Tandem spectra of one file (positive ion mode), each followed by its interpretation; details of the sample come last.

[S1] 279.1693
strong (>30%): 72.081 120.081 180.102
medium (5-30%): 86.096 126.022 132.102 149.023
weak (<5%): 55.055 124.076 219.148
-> Tentatively COC(=O)C(Cc1ccccc1)NC(=O)C(N)C(C)C or a related isomer (C15H22N2O3, [M+H]+). Class: Carboxylic acids and derivatives. It comes off at 214 s.
Peak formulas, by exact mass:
  55.055 C4H7+
  72.081 C4H10N+
  86.096 C5H12N+
  120.081 C8H10N+
  132.102 C6H14NO2+
  149.023 C8H5O3+
  180.102 C10H14NO2+
Ranked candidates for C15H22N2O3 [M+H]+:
  COC(=O)C(Cc1ccccc1)NC(=O)C(N)C(C)C (0.59)
  methyl 2-(2-aminopentanoylamino)-3-phenylpropanoate, CCCC(N)C(=O)NC(Cc1ccccc1)C(=O)OC (0.08)
  not listed (0.33)

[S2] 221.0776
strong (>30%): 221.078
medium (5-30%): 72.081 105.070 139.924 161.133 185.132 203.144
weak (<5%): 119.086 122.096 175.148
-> Likely formula C10H14O4 ([M+Na]+, ion C10H14NaO4+). It comes off at 215 s.

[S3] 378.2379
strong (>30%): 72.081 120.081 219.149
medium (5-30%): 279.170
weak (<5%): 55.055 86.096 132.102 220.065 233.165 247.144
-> Tentatively Phe-Leu-Val, CC(C)CC(NC(=O)C(N)Cc1ccccc1)C(=O)NC(C(=O)O)C(C)C or a related isomer (C20H31N3O4, [M+H]+). It comes off at 217 s.
Peak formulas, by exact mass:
  72.081 C4H10N+
  120.081 C8H10N+
  219.149 C13H19N2O+
  279.170 C15H23N2O3+

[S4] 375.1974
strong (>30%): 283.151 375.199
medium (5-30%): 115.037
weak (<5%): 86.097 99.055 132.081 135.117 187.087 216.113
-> Ranked ion formulas (unconfirmed): C16H32NaO8+ (70% of fragment height). It comes off at 218 s.

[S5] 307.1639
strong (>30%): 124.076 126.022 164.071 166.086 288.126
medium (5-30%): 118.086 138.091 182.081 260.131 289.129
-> Best ion formula, uncertain: C16H23N2O4+. A better scan would help confirm this. It comes off at 219 s.
Peak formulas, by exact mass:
  118.086 C5H12NO2+
  124.076 C7H10NO+
  138.091 C8H12NO+
  164.071 C9H10NO2+
  166.086 C9H12NO2+
  182.081 C9H12NO3+

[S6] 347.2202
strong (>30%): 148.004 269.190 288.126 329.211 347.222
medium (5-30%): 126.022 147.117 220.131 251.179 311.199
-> Neutral losses: H2O to 329.211, 2 H2O to 311.199. Low-mass fragments fit 147.117 C11H15+. It comes off at 219 s.

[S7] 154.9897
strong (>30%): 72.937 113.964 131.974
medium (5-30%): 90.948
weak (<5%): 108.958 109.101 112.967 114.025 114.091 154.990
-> Reads as inorganic or metal-containing ion. It comes off at 219 s.

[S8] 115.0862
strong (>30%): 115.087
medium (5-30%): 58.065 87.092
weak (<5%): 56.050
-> [M+H]+ of C5H10N2O; best candidate, uncertain: 1,3-Dimethyl-2-imidazolidinone, CN1CCN(C)C1=O. It comes off at 220 s.
Peak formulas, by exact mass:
  56.050 C3H6N+
  58.065 C3H8N+
  87.092 C4H11N2+
  115.087 C5H11N2O+ (precursor)
Ranked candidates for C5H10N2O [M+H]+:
  1,3-Dimethyl-2-imidazolidinone, CN1CCN(C)C1=O (0.68)
  1-methylpiperazin-2-one, CN1CCNCC1=O (0.07)
  not listed (0.25)

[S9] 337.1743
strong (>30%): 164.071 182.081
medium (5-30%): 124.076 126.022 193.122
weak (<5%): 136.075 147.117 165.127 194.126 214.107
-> Likely formula C17H24N2O5 ([M+H]+, ion C17H25N2O5+). A better scan would help confirm this. It comes off at 222 s.
Peak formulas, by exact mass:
  124.076 C7H10NO+
  147.117 C11H15+
  164.071 C9H10NO2+
  182.081 C9H12NO3+
  193.122 C12H17O2+

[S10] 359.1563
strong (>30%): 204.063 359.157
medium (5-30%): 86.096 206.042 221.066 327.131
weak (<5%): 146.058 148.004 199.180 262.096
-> Likely formula C17H24N2O5 ([M+Na]+, ion C17H24N2NaO5+). It comes off at 222 s.
Peak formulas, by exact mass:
  86.096 C5H12N+
  146.058 C7H9NNaO+
  204.063 C9H11NNaO3+
  206.042 C8H9NNaO4+
  327.131 C16H20N2NaO4+
  359.157 C17H24N2NaO5+ (precursor)

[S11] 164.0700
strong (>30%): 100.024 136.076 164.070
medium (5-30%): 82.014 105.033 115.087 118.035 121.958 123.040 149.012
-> The ion is C9H10NO2+. This ion alone may not settle the call. It comes off at 223 s.

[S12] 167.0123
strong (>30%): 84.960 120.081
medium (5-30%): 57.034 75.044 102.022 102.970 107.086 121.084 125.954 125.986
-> Reads as calcium adduct ion (CaC5H7N2O2+). A better scan would help confirm this. It comes off at 225 s.

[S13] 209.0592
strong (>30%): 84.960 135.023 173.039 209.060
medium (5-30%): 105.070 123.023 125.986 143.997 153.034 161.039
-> Neutral losses: 2 H2O to 173.039. Low-mass fragments fit 105.070 C8H9+. It comes off at 227 s.

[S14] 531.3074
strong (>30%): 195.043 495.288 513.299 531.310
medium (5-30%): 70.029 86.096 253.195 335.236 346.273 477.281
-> Best ion formula, uncertain: C26H47N2O7S+. The call may need more than this one scan. It comes off at 229 s.
Peak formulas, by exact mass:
  70.029 C3H4NO+
  86.096 C5H12N+
  253.195 C19H25+
  346.273 C22H36NO2+
  495.288 C26H43N2O5S+
  513.299 C26H45N2O6S+
  531.310 C26H47N2O7S+ (precursor)
Ranked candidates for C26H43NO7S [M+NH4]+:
  CC(CCC(=O)NCCS(=O)(=O)O)C1CCC2C3C(=O)C(O)C4CC(O)CCC4(C)C3CCC12C (in silico) (0.06)
  7-oxo-taurodeoxycholate, CC(CCC(=O)NCCS(=O)(=O)O)C1CCC2C3C(=O)CC4CC(O)CCC4(C)C3CC(O)C12C (0.06)
  not listed (0.88)

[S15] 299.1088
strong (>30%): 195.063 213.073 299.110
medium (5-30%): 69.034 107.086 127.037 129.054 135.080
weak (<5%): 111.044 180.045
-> Likely 3R-[3R-(3R-Hydroxybutyryloxy)-butyryloxy)buteric acid, CC(O)CC(=O)OC(C)CC(=O)OC(C)CC(=O)O (C12H20O7, [M+Na]+). It comes off at 229 s.
Peak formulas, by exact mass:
  69.034 C4H5O+
  107.086 C8H11+
  111.044 C6H7O2+
  127.037 C4H8NaO3+
  129.054 C6H9O3+
  135.080 C9H11O+
  195.063 C8H12NaO4+
  213.073 C8H14NaO5+
  299.110 C12H20NaO7+ (precursor)
Ranked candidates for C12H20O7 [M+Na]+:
  3R-[3R-(3R-Hydroxybutyryloxy)-butyryloxy)buteric acid, CC(O)CC(=O)OC(C)CC(=O)OC(C)CC(=O)O (0.70)
  not listed (0.30)

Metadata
Organism: Panthera tigris
Acquired on: Q Exactive
Study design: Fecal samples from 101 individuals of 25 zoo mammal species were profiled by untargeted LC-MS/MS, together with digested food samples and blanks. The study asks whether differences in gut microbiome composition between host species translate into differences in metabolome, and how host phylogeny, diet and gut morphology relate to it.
Extract: 50% methanol
Method: LC-MS/MS, Q Exactive, DDA
Material: feces
Dataset: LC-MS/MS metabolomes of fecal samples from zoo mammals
Keywords: Feces
